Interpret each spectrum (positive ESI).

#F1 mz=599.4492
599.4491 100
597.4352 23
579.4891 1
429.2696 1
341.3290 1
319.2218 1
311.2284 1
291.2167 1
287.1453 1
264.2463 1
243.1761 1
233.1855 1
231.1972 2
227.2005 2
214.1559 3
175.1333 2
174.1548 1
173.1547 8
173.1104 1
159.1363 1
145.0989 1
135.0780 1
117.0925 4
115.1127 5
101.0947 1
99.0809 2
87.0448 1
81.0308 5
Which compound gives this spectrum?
Tentative composition C32H64NaO8+. This scan alone may not settle the call. RT 520 s.

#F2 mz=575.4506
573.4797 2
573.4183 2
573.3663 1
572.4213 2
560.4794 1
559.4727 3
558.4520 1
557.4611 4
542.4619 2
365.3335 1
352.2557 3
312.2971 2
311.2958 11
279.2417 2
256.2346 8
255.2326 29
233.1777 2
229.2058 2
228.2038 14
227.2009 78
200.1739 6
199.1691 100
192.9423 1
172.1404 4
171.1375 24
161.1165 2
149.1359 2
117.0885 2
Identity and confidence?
Tentatively CCCCCCCCCCCC(=O)OCCOCCOCCOCCOCCOC(=O)CCCCCCCCC or a related isomer (C32H62O8, [M+H]+). Class: Glycerolipids. RT 522 s.
Peaks: 255.2326 = C16H31O2+; 227.2009 = C14H27O2+; 199.1691 = C12H23O2+; 171.1375 = C10H19O2+
Chance of each structure for C32H62O8 [M+H]+: 70% CCCCCCCCCCCC(=O)OCCOCCOCCOCCOCCOC(=O)CCCCCCCCC; 30% other

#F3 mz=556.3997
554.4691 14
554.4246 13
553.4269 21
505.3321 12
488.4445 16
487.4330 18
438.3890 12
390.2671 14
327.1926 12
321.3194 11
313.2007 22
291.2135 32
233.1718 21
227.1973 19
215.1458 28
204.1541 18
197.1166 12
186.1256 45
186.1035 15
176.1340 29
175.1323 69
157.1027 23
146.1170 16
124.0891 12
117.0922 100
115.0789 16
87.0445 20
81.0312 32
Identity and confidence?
Tentative composition C34H54NO5+. This scan alone may not settle the call. RT 530 s.

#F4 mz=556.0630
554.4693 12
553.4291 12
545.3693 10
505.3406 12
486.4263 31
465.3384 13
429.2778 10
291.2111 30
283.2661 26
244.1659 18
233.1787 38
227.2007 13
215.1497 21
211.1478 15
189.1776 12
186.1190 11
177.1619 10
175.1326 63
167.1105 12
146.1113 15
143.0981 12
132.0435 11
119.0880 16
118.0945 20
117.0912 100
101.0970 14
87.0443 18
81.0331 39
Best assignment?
Small ions: 117.0912 C6H13O2+, 87.0443 C4H7O2+, 81.0331 C5H5O+. No confident formula. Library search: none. RT 531 s.

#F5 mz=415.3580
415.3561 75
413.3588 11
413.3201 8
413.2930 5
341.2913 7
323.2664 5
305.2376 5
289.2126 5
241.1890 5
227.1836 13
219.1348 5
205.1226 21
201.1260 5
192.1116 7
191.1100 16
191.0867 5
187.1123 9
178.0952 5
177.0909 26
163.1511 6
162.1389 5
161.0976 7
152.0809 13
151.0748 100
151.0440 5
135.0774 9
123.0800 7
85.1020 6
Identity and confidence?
Tentative composition C28H47O2+. This scan alone may not settle the call. RT 528 s.
Peaks: 415.3561 = C28H47O2+ (precursor); 205.1226 = C13H17O2+; 187.1123 = C13H15O+; 177.0909 = C11H13O2+; 151.0748 = C9H11O2+; 123.0800 = C8H11O+; 85.1020 = C6H13+
Chance of each structure for C28H46O2 [M+H]+: 11% CC(C)=CCCC(C)CCCC(C)CCCC1(C)CCc2cc(O)c(C)c(C)c2O1; 10% CC(=CCCC1(C)CCc2cc(O)c(C)c(C)c2O1)CCCC(C)CCCC(C)C; 9% CC(=CCCC(C)CCCC1(C)CCc2cc(O)c(C)c(C)c2O1)CCCC(C)C; 8% CC(C)=CCCC(C)CCCC(C)CCCC1(C)CCc2c(C)c(O)cc(C)c2O1; 7% CC(=CCCC(C)CCCC1(C)CCc2c(C)c(O)cc(C)c2O1)CCCC(C)C; 55% other

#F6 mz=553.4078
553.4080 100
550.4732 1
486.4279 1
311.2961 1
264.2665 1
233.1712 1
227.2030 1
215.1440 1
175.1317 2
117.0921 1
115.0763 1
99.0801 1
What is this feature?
Composition C30H58NaO7+; not identified further. Another ion of the same compound would help confirm this. RT 525 s.

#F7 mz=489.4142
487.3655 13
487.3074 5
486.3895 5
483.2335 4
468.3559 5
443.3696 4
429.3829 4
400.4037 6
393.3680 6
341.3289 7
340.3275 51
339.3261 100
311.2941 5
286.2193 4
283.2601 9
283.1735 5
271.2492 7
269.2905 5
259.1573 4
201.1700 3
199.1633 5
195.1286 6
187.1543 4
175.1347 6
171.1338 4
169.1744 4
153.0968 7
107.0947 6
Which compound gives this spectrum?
Likely formula C28H56O6 ([M+H]+, ion C28H57O6+). Class: Fatty Acyls. This scan alone may not settle the call. RT 522 s.
Peaks: 339.3261 = C22H43O2+ loss of C6H14O4; 311.2941 = C20H39O2+ loss of C8H18O4
Chance of each structure for C28H56O6 [M+H]+: 17% CCCCCCCCCCCCCCCCCCCC(=O)OCCOCCOCCOCCO (in silico); 83% other

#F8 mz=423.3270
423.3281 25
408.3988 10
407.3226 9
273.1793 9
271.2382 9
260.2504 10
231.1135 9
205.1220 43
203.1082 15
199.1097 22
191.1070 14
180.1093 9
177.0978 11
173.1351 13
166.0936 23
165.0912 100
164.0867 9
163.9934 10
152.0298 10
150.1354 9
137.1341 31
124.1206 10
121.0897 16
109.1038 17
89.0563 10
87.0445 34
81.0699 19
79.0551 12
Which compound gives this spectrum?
Tentative composition C29H43O2+. This scan alone may not settle the call. RT 522 s.
Peaks: 423.3281 = C29H43O2+ (precursor); 205.1220 = C13H17O2+; 191.1070 = C12H15O2+; 165.0912 = C10H13O2+; 87.0445 = C4H7O2+; 81.0699 = C6H9+; 79.0551 = C6H7+
Chance of each structure: 24% Vatiquinone, CC(C)=CCCC(C)=CCCC(C)=CCCC(C)(O)CCC1=C(C)C(=O)C(C)=C(C)C1=O as [M+H-H2O]+; 14% CC(C)=CCCC(C)=CC=CC(C)=CCCC1(C)CCc2c(C)c(O)c(C)c(C)c2O1 as [M+H]+; 5% C=CC1CC(=O)C(CC=C(C)CCC=C(C)CCC=C(C)CCC=C(C)C)=C(C)C1=O as [M+H]+; 57% other

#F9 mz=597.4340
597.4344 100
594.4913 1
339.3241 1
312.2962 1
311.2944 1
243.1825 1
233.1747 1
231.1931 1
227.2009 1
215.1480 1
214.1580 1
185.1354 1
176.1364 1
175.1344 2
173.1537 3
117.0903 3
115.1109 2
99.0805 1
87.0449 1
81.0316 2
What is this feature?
Tentative composition C32H62NaO8+. Another ion of the same compound would help confirm this. RT 520 s.
Peaks: 597.4344 = C32H62NaO8+ (precursor); 311.2944 = C20H39O2+; 233.1747 = C12H25O4+; 227.2009 = C14H27O2+; 173.1537 = C10H21O2+; 117.0903 = C6H13O2+; 115.1109 = C7H15O+; 99.0805 = C6H11O+; 87.0449 = C4H7O2+; 81.0316 = C3H6NaO+

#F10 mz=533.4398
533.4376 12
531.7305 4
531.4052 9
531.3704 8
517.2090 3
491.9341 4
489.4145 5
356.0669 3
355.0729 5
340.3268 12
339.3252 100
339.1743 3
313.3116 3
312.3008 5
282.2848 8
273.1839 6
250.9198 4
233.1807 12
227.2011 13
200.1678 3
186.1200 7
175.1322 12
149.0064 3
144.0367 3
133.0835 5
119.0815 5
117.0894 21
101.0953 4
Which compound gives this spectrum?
Likely formula C30H60O7 ([M+H]+, ion C30H61O7+). This scan alone may not settle the call. RT 521 s.
Peaks: 533.4376 = C30H61O7+ (precursor); 489.4145 = C28H57O6+ loss of C2H4O; 339.3252 = C22H43O2+ loss of C8H18O5; 227.2011 = C14H27O2+; 175.1322 = C9H19O3+
Chance of each structure for C30H60O7 [M+H]+: 13% CCCCCCCCCCCCCCCCCCCC(=O)OCCOCCOCCOCCOCCO (in silico); 87% other

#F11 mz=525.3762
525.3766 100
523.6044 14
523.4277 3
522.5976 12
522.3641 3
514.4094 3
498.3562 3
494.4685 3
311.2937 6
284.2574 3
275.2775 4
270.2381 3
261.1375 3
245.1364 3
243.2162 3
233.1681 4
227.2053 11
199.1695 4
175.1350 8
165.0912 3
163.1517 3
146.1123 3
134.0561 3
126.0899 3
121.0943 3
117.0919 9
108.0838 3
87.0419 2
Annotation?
Composition C28H54NaO7+; not identified further. Another ion of the same compound would help confirm this. RT 520 s.

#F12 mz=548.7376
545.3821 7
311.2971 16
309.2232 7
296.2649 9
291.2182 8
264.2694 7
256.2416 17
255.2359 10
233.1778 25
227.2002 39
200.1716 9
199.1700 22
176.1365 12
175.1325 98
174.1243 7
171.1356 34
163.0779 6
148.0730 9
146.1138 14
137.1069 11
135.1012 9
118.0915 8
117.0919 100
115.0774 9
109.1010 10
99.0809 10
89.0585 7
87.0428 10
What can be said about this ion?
Small ions: 174.1243 C7H16N3O2+, 137.1069 C8H13N2+, 135.1012 C6H15O3+, 109.1010 C8H13+, 99.0809 C6H11O+. No confident formula. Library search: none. RT 527 s.

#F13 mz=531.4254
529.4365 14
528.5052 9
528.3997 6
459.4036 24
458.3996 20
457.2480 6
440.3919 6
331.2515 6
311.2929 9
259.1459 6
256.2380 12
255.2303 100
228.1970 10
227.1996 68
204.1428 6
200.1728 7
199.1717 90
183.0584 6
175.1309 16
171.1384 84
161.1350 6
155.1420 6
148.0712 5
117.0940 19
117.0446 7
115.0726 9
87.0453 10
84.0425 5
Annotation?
Composition C30H59O7+; not identified further. This scan alone may not settle the call. RT 527 s.

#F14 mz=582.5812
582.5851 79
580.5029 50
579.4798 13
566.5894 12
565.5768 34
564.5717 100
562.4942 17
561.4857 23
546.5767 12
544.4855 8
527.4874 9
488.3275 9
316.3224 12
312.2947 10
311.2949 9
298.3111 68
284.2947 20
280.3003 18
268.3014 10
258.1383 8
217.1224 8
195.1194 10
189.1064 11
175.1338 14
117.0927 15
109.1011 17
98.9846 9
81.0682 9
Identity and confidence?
Probably Cer 37:0;O2, C37H75NO3, as [M+H]+. RT 524 s.
Peaks: 582.5851 = C37H76NO3+ (precursor); 564.5717 = C37H74NO2+ loss of H2O; 311.2949 = C20H39O2+; 298.3111 = C19H40NO+; 284.2947 = C18H38NO+; 280.3003 = C19H38N+; 175.1338 = C9H19O3+; 109.1011 = C8H13+

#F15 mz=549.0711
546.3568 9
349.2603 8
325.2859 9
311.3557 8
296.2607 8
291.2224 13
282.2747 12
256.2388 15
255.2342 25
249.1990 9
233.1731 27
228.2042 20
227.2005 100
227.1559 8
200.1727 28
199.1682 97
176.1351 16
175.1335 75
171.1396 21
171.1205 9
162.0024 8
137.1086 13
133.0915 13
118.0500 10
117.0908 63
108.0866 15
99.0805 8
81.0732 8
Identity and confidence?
Small ions: 118.0500 C4H8NO3+, 117.0908 C6H13O2+, 99.0805 C6H11O+. No confident formula. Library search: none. RT 526 s.

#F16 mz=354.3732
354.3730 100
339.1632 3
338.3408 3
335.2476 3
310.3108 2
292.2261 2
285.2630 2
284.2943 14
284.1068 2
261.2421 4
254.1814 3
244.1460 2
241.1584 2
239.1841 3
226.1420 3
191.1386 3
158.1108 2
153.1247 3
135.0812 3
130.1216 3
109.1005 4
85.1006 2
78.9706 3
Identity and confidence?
Likely formula C23H47NO ([M+H]+, ion C23H48NO+). RT 521 s.

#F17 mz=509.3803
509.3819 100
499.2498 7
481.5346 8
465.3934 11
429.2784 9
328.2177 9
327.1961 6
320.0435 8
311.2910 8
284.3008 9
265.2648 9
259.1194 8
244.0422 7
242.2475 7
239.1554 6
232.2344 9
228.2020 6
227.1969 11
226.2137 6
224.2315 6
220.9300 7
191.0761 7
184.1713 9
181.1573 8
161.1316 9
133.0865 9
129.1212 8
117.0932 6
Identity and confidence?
Tentative composition C28H54NaO6+. Another ion of the same compound would help confirm this. RT 531 s.

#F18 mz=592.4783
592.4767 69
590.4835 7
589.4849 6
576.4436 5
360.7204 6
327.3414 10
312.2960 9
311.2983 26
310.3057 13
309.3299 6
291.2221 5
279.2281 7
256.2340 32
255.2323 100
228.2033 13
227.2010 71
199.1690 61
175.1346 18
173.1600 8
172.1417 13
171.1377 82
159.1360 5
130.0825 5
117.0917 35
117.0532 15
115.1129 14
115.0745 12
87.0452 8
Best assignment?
Tentative composition C32H66NO8+. Another ion of the same compound would help confirm this. RT 523 s.
Peaks: 592.4767 = C32H66NO8+ (precursor); 255.2323 = C16H31O2+; 227.2010 = C14H27O2+; 199.1690 = C12H23O2+; 171.1377 = C10H19O2+; 117.0917 = C6H13O2+; 115.0745 = C6H11O2+

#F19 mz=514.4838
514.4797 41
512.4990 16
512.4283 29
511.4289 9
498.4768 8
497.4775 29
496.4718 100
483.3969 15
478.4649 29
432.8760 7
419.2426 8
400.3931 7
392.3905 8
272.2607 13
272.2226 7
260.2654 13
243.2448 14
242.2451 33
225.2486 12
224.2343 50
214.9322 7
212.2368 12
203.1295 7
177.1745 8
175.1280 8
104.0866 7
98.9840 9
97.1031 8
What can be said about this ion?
Likely formula C31H63NO4 ([M+H]+, ion C31H64NO4+). RT 531 s.

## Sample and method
Source: Homo sapiens
MS platform: maXis
Study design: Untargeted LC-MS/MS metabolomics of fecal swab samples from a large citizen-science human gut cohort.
Run details: extract: 90% ethanol, resuspended in 50% methanol; material: feces; clinical group: unhealthy (not otherwise specified)
Title: AmericanGut3K dataset
